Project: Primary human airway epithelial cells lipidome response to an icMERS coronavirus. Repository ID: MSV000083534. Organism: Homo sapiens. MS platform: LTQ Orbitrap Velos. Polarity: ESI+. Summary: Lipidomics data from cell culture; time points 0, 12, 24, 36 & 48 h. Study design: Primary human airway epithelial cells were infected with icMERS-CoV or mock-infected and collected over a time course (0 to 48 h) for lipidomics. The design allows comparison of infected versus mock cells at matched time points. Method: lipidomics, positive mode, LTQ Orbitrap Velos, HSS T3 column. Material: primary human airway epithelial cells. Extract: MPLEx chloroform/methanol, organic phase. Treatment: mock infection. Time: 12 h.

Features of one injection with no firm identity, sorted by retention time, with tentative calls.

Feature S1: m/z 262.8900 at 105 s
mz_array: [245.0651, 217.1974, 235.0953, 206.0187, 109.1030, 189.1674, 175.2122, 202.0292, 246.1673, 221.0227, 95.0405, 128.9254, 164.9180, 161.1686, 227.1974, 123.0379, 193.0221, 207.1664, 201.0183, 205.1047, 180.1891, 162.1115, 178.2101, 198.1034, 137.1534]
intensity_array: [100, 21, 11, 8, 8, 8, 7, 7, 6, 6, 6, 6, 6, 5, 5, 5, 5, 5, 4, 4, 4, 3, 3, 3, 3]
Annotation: Likely inorganic or metal-containing ion. This scan alone may not settle the call.

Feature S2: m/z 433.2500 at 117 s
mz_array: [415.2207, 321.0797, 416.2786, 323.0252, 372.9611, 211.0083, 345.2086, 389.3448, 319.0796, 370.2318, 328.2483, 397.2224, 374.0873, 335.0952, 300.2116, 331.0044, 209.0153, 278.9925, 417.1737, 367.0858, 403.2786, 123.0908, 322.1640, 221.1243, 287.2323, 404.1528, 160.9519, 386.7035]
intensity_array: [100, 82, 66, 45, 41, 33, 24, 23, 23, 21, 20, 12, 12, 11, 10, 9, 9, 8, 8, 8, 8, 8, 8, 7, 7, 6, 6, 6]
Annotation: Fragments with one fitting formula: 123.0908 C7H11N2+.

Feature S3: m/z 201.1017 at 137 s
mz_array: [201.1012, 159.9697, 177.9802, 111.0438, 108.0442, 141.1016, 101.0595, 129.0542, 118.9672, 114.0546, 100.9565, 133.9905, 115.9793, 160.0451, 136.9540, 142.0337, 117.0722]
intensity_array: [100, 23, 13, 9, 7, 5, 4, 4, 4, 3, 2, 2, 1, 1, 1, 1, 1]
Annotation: Tentative composition C12H13N2O+.

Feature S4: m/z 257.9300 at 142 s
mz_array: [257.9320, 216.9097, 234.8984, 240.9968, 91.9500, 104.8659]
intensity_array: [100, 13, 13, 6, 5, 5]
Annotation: Likely inorganic or metal-containing ion.

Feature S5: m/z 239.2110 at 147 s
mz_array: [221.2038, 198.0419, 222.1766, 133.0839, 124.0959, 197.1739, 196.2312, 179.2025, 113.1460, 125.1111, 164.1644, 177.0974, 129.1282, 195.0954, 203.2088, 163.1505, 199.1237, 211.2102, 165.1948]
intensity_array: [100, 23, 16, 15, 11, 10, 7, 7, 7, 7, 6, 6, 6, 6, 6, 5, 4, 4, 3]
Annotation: The ion is C14H27N2O+. This scan alone may not settle the call.

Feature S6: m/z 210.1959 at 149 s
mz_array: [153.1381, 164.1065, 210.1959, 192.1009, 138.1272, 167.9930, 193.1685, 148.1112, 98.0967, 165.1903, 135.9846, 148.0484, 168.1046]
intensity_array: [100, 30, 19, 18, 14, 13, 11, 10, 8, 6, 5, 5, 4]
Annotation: Tentative composition C12H24N3+. This spectrum alone may not be enough to confirm it.
Peak formulas, by exact mass: 210.1959: C12H24N3+ precursor; 193.1685: C12H21N2+; 153.1381: C9H17N2+; 138.1272: C9H16N+; 98.0967: C6H12N+

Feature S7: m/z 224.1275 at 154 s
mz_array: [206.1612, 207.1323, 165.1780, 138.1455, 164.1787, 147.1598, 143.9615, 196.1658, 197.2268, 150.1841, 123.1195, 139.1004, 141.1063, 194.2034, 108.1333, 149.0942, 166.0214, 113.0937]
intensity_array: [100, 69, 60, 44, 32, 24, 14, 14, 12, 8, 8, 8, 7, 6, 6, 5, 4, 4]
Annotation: Tentative composition C12H18NO3+. This scan alone may not settle the call. Some main peaks are unassigned, so the spectrum may be mixed.

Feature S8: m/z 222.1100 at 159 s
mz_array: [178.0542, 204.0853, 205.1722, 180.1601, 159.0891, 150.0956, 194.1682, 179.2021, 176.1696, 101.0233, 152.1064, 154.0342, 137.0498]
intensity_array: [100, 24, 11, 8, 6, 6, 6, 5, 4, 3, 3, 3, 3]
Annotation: Tentative composition C12H16NO3+. This scan alone may not settle the call. Some main peaks are unassigned, so the spectrum may be mixed.
